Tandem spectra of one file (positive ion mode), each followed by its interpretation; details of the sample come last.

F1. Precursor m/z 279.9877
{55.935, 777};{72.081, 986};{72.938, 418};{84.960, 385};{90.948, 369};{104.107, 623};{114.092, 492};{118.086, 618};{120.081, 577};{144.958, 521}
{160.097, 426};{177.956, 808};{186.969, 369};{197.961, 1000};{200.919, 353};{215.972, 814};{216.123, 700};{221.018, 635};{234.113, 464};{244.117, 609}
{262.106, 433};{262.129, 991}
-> Precursor loses CH2O2 + H2O to 215.972. Low-mass fragments fit 72.081 C4H10N+. It comes off at 42 s.

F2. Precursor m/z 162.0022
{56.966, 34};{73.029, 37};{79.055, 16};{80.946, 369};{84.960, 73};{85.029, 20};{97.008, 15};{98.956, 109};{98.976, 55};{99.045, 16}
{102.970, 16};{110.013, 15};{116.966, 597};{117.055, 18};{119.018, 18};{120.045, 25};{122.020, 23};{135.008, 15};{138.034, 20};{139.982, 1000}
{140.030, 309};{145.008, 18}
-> Reads as inorganic or metal-containing ion. It comes off at 44 s.

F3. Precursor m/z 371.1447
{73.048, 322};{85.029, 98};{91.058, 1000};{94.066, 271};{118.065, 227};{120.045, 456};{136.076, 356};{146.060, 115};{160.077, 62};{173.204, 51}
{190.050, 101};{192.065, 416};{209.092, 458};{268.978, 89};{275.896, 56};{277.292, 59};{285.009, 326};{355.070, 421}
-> Likely formula C16H22N2O8 ([M+H]+, ion C16H23N2O8+). Class: Organooxygen compounds. A better scan would help confirm this. It comes off at 59 s.
Structure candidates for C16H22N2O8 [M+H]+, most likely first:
NC(CC(=O)c1ccccc1NC1OC(CO)C(O)C(O)C1O)C(=O)O: 0.17
Nc1ccccc1C(=O)CC(NC1OC(CO)C(O)C(O)C1O)C(=O)O (in silico): 0.08
Nc1ccccc1C(=O)CC(NCC(=O)C(O)C(O)C(O)CO)C(=O)O (in silico): 0.03
none of these: 0.72
Fragment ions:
85.029 C4H5O2+
94.066 C6H8N+
118.065 C8H8N+
120.045 C7H6NO+
136.076 C8H10NO+
146.060 C9H8NO+
160.077 C10H10NO+
190.050 C10H8NO3+
192.065 C10H10NO3+
209.092 C10H13N2O3+

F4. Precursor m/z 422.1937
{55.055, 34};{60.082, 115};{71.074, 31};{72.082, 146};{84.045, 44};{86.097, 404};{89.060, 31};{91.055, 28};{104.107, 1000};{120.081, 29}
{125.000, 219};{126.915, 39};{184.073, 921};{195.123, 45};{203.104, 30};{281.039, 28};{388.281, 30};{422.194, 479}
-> Ranked ion formulas (unconfirmed): C18H33NO8P+ (88% of fragment height); C23H29NNaO5+ (91% of fragment height). Low-mass fragments fit 104.107 C5H14NO+, 86.097 C5H12N+, 72.082 C4H10N+, 60.082 C3H10N+. It comes off at 197 s.

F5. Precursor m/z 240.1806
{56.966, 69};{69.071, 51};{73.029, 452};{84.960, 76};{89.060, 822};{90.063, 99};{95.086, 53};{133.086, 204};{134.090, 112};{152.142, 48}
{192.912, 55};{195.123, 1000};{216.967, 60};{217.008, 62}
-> Tentatively 3,6,9,12-Tetraoxatetradecan-1-ol, CCOCCOCCOCCOCCO (C10H22O5, [M+NH4]+). Class: Organooxygen compounds. It comes off at 241 s.
Structure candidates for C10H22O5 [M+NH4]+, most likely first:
3,6,9,12-Tetraoxatetradecan-1-ol, CCOCCOCCOCCOCCO: 0.67
none of these: 0.33
Fragment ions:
69.071 C5H9+
73.029 C3H5O2+
89.060 C4H9O2+
95.086 C7H11+
195.123 C8H19O5+ (C2H7N lost)

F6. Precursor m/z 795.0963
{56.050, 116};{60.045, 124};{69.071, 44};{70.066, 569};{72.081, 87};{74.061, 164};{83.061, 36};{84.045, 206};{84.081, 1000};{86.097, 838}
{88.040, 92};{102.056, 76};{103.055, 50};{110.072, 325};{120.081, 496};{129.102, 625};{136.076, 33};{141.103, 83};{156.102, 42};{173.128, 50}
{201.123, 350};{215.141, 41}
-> Low-mass fragments fit 141.103 C7H13N2O+, 120.081 C8H10N+, 110.072 C5H8N3+, 103.055 C8H7+, 102.056 C4H8NO2+, 88.040 C3H6NO2+, 86.097 C5H12N+, 84.081 C5H10N+, 84.045 C4H6NO+, 74.061 C3H8NO+, 72.081 C4H10N+, 70.066 C4H8N+, 60.045 C2H6NO+, 56.050 C3H6N+. It comes off at 268 s.

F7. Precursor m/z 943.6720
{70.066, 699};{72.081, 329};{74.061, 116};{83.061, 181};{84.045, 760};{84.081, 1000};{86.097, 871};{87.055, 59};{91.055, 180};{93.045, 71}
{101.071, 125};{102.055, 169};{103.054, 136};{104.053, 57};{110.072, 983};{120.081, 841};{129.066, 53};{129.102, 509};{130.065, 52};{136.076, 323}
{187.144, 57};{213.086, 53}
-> Low-mass fragments fit 136.076 C8H10NO+, 130.065 C9H8N+, 129.066 C5H9N2O2+, 120.081 C8H10N+, 110.072 C5H8N3+, 103.054 C8H7+, 102.055 C4H8NO2+, 101.071 C4H9N2O+, 93.045 C5H5N2+, 91.055 C7H7+, 87.055 C3H7N2O+, 86.097 C5H12N+, 84.081 C5H10N+, 84.045 C4H6NO+, 83.061 C4H7N2+, 74.061 C3H8NO+, 72.081 C4H10N+, 70.066 C4H8N+. It comes off at 270 s.

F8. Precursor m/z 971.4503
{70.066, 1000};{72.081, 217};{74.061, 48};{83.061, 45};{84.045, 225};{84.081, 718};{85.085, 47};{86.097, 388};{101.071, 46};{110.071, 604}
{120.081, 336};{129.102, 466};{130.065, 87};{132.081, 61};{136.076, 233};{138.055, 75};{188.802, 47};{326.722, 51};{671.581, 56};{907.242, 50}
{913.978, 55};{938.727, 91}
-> Low-mass fragments fit 138.055 C7H8NO2+, 132.081 C9H10N+, 130.065 C9H8N+, 120.081 C8H10N+, 110.071 C5H8N3+, 86.097 C5H12N+, 84.081 C5H10N+, 84.045 C4H6NO+, 72.081 C4H10N+, 70.066 C4H8N+. It comes off at 272 s.

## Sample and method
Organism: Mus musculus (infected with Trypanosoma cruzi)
MS platform: Q Exactive
Preparation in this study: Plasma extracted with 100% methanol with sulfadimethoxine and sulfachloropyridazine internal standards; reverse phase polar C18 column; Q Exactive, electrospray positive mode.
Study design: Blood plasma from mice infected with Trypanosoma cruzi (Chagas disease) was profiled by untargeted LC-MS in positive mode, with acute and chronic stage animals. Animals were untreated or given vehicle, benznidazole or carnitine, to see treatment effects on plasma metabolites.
Material: blood plasma
Extract: methanol (100%)
Method: polar C18, positive mode, Q Exactive
Treatment: benznidazole
Latitude and longitude as deposited: 35.19 N, 97.44 W
Health: acute Chagas disease
Title: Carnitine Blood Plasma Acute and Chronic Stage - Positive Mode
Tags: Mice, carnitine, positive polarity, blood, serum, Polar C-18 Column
